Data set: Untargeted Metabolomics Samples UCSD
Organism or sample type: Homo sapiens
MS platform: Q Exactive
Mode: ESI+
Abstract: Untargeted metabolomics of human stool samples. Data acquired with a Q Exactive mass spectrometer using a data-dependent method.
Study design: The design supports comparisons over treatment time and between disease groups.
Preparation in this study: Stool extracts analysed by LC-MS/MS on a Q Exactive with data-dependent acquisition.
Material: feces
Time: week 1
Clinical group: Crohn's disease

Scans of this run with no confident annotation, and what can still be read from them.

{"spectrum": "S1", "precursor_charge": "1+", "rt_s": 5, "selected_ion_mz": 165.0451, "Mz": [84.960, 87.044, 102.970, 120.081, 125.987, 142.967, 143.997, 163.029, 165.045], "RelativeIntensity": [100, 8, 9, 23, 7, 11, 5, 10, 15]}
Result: Small ions: 87.044 C4H7O2+. No formula scored well. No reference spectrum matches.

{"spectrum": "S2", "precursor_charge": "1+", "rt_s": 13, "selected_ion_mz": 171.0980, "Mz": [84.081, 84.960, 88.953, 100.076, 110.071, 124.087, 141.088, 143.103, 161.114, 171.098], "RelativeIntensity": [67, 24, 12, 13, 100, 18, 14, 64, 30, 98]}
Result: Neutral losses: CO to 143.103, CH2O to 141.088. No formula scored well. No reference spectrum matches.

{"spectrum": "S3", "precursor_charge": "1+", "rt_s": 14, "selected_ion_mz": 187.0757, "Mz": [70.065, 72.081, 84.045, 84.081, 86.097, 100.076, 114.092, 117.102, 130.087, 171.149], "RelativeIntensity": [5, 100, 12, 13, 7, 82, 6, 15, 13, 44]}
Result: Small ions: 114.092 C6H12NO+, 84.081 C5H10N+, 72.081 C4H10N+, 70.065 C4H8N+. No formula scored well. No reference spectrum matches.

{"spectrum": "S4", "precursor_charge": "1+", "rt_s": 15, "selected_ion_mz": 130.0502, "Mz": [72.081, 84.045, 84.081, 85.048, 90.055, 114.092, 130.050], "RelativeIntensity": [15, 100, 23, 4, 6, 36, 18], "assignment": ["", "C4H6NO+", "", "", "", "", "C5H8NO3+ (precursor)"]}
Result: Best ion formula, uncertain: C5H8NO3+. Estimated probability 0.84.
Possible structures (probability): glutamic acid, NC(CCC(=O)O)C(=O)O as [M+H-H2O]+: 0.30 | 4-hydroxy-2,3-dihydro-1H-pyrrole-2-carboxylic acid, O=C(O)C1CC(O)=CN1 as [M+H]+: 0.04 | other: 0.66

{"spectrum": "S5", "precursor_charge": "1+", "rt_s": 16, "selected_ion_mz": 198.0854, "Mz": [84.081, 110.071, 137.069, 138.053, 153.064, 156.077, 179.091, 180.075, 181.059, 198.085], "RelativeIntensity": [49, 69, 57, 100, 61, 30, 89, 38, 35, 87], "assignment": ["C5H10N+", "C5H8N3+", "C5H10N2NaO+", "C5H9NNaO2+", "C5H10N2NaO2+", "C6H10N3O2+", "", "C6H11N3NaO2+", "C6H10N2NaO3+", "C6H13N3NaO3+ (precursor)"]}
Result: Tentatively Citrulline, NC(=O)NCCCC(N)C(=O)O (C6H13N3O3, [M+Na]+). Estimated probability 0.56.
Possible structures for C6H13N3O3 [M+Na]+ (probability): Citrulline, NC(=O)NCCCC(N)C(=O)O: 0.56 | other: 0.44

{"spectrum": "S6", "precursor_charge": "1+", "rt_s": 18, "selected_ion_mz": 310.1135, "Mz": [84.081, 112.040, 121.029, 164.930, 167.034, 175.119, 179.034, 197.045, 232.081, 274.092], "RelativeIntensity": [27, 24, 100, 26, 71, 38, 33, 51, 25, 98], "assignment": ["C5H10N+", "C5H6NO2+", "C7H5O2+", "", "C8H7O4+", "", "C9H7O4+", "C9H9O5+", "C9H14NO6+", "C11H16NO7+"]}
Result: Tentatively N-acetylneuraminate, CC(=O)NC1C(O)CC(O)(C(=O)O)OC1C(O)C(O)CO (C11H19NO9, [M+H]+). Class: Organooxygen compounds. Estimated probability 0.65.
Possible structures for C11H19NO9 [M+H]+ (probability): N-acetylneuraminate, CC(=O)NC1C(O)CC(O)(C(=O)O)OC1C(O)C(O)CO: 0.65 | Aceneuramic acid, CC(=O)NC(C(O)CC(=O)C(=O)O)C(O)C(O)C(O)CO: 0.06 | other: 0.29

{"spectrum": "S7", "precursor_charge": "1+", "rt_s": 19, "selected_ion_mz": 277.1030, "Mz": [72.081, 84.045, 84.081, 102.055, 104.053, 129.103, 130.050, 147.077, 148.061, 223.144], "RelativeIntensity": [25, 88, 49, 31, 30, 22, 100, 38, 79, 21], "assignment": ["C4H10N+", "C4H6NO+", "C5H10N+", "C4H8NO2+ from *CCC(N)C(=O)O", "", "C6H13N2O+", "C5H8NO3+ from *C(=O)CCC(N)C(=O)O", "C5H11N2O3+ from *NC(=O)CCC(N)C(=O)O", "C5H10NO4+ from *NC(CCC(=O)O)C(=O)O", ""]}
Result: [M+H]+ of C10H16N2O7, probably .gamma.-Glutamyl-L-glutamic Acid, NC(CCC(=O)NC(CCC(=O)O)C(=O)O)C(=O)O. Class: Carboxylic acids and derivatives. Estimated probability 0.80.
Possible structures for C10H16N2O7 [M+H]+ (probability): .gamma.-Glutamyl-L-glutamic Acid, NC(CCC(=O)NC(CCC(=O)O)C(=O)O)C(=O)O: 0.80 | Glu-glu, NC(CCC(=O)O)C(=O)NC(CCC(=O)O)C(=O)O: 0.03 | other: 0.17

{"spectrum": "S8", "precursor_charge": "1+", "rt_s": 21, "selected_ion_mz": 384.1876, "Mz": [70.065, 86.097, 110.071, 137.046, 156.077, 157.080, 175.119, 201.124, 204.063, 384.188], "RelativeIntensity": [14, 19, 75, 11, 100, 6, 19, 14, 19, 10], "assignment": ["C4H8N+", "C5H12N+", "C5H8N3+", "C5H5N4O+", "C6H10N3O2+", "", "C6H15N4O2+", "C9H17N2O3+", "", "C16H26N5O6+ (precursor)"]}
Result: Tentatively CC(C)CC(NC(=O)C(Cc1cnc[nH]1)NC(=O)C(N)CC(=O)O)C(=O)O or a related isomer (C16H25N5O6, [M+H]+). Class: Polypeptides. Estimated probability 0.51.
